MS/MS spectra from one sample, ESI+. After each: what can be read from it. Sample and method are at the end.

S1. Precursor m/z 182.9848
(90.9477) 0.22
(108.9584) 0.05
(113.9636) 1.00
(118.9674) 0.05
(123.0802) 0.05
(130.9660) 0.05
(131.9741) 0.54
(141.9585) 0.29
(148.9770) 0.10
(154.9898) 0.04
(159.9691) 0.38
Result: Reads as inorganic or metal-containing ion. RT = 365 s

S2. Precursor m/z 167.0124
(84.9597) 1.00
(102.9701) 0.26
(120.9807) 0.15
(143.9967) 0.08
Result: Reads as inorganic or metal-containing ion. RT = 367 s

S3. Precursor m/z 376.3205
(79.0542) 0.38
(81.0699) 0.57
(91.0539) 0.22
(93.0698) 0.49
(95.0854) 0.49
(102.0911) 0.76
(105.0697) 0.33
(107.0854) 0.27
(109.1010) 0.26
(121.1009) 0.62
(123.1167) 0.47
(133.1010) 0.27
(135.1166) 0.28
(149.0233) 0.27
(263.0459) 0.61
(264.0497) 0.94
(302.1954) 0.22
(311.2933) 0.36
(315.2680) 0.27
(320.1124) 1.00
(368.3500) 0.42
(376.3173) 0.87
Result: Fragments with one fitting formula: 135.1166 C10H15+, 133.1010 C10H13+, 123.1167 C9H15+, 121.1009 C9H13+, 109.1010 C8H13+, 107.0854 C8H11+, 105.0697 C8H9+, 102.0911 C5H12NO+, 95.0854 C7H11+, 93.0698 C7H9+, 91.0539 C7H7+, 81.0699 C6H9+, 79.0542 C6H7+. RT = 367 s

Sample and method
Organism or sample type: Homo sapiens
Acquired on: Q Exactive
Run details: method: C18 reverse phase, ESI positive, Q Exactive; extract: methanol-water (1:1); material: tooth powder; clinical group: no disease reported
Data set: phase2 1000 teeth
